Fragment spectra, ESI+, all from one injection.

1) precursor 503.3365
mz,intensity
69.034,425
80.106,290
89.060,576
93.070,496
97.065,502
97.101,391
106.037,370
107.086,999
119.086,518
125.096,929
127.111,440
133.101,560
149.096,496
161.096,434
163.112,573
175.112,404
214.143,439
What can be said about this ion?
Ion formula probably C30H47O6+. Estimated probability 0.77. RT = 4.2 min.
Assigned peaks: 69.034 C4H5O+ | 93.070 C7H9+ | 97.065 C6H9O+ | 97.101 C7H13+ | 107.086 C8H11+ | 119.086 C9H11+ | 125.096 C8H13O+ | 127.111 C8H15O+ | 133.101 C10H13+ | 149.096 C10H13O+ | 161.096 C11H13O+ | 163.112 C11H15O+ | 175.112 C12H15O+

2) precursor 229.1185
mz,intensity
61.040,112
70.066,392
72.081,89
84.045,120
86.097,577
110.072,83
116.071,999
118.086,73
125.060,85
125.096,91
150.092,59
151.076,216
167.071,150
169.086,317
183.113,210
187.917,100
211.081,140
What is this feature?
C10H17N2O4+; most likely C10H16N2O4 as [M+H]+. No structure assigned. A better scan would help confirm this. Estimated probability 0.75. RT = 0.8 min.
Assigned peaks: 70.066 C4H8N+ | 72.081 C4H10N+ | 84.045 C4H6NO+ | 86.097 C5H12N+ | 116.071 C5H10NO2+ | 118.086 C5H12NO2+ | 125.060 C7H9O2+ | 125.096 C8H13O+ | 151.076 C9H11O2+ loss of CH6N2O2 | 167.071 C9H11O3+ loss of CH6N2O | 169.086 C9H13O3+ loss of CH4N2O | 183.113 C9H15N2O2+ loss of CH2O2

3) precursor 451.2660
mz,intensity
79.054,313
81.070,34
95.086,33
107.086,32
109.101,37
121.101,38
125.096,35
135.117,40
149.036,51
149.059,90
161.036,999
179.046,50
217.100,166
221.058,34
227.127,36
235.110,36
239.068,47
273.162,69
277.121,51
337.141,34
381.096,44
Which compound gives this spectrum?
By mass alone: 79.054 C6H7+. Candidate ion formulas, none certain: C23H40NaO7+ 0.14. RT = 4.6 min

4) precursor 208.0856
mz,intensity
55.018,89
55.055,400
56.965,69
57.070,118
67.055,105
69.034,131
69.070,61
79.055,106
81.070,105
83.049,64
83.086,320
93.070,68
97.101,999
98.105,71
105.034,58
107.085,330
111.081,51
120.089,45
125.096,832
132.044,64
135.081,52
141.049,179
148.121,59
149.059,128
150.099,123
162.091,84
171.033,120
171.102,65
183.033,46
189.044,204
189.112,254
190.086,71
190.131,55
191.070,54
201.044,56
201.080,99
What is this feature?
By mass alone: 135.081 C9H11O+, 83.049 C5H7O+, 79.055 C6H7+, 69.070 C5H9+, 69.034 C4H5O+, 67.055 C5H7+, 57.070 C4H9+, 55.055 C4H7+, 55.018 C3H3O+. RT = 2.9 min

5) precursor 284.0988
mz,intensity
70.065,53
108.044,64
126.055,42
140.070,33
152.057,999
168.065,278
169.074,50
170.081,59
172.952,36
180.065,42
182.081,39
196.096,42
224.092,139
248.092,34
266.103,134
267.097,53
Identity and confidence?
Ion formula probably C10H14N5O5+. Estimated probability 0.53. RT = 0.4 min.
Assigned peaks: 70.065 C4H8N+ | 108.044 C6H6NO+ | 126.055 C6H8NO2+ | 152.057 C5H6N5O+ | 168.065 C8H10NO3+ | 170.081 C8H12NO3+
Ranked candidates for C10H13N5O5 [M+H]+: Crotonoside, Nc1nc(O)nc2c1ncn2C1OC(CO)C(O)C1O 0.14 | Nc1c2ncn(C3OC(CO)C(O)C3O)c2nc[n+]1[O-] 0.06 | Guanosine, Nc1nc2c(ncn2C2OC(CO)C(O)C2O)c(=O)[nH]1 0.06 | other 0.74

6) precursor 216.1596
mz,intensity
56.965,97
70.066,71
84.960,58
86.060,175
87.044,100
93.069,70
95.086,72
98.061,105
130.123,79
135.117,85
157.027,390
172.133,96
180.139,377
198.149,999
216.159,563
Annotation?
C11H22NO3+; most likely C11H21NO3 as [M+H]+. No structure assigned. Likely class: Carboxylic acids and derivatives. A better scan would help confirm this. Estimated probability 0.85. RT = 1.9 min.
Assigned peaks: 70.066 C4H8N+ | 86.060 C4H8NO+ | 87.044 C4H7O2+ | 93.069 C7H9+ | 95.086 C7H11+ | 98.061 C5H8NO+ | 130.123 C7H16NO+ loss of C4H6O2 | 135.117 C10H15+ loss of CH7NO3 | 172.133 C9H18NO2+ loss of C2H4O | 180.139 C11H18NO+ loss of 2 H2O | 198.149 C11H20NO2+ loss of H2O | 216.159 C11H22NO3+ precursor

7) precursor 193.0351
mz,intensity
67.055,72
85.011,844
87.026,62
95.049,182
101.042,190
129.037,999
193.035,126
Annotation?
Candidate ion formulas, none certain: C7H13O2S2+ 0.84. Under C7H13O2S2+: assigned ions: 129.037 C6H9OS+, 101.042 C5H9S+, 95.049 C6H7O+, 87.026 C4H7S+, 85.011 C4H5S+, 67.055 C5H7+. RT = 0.8 min

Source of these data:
Organism: Homo sapiens
MS platform: Q Exactive
Preparation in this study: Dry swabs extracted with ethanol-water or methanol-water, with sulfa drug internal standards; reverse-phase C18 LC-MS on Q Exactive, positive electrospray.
Run details: time: day 16; extract: methanol-water (4:1); treatment: bacteriophage therapy with antibiotics; material: saliva swab; method: C18 reverse phase, positive ESI, Q Exactive; clinical group: Staphylococcus aureus device infection
Study: Bacteriophage
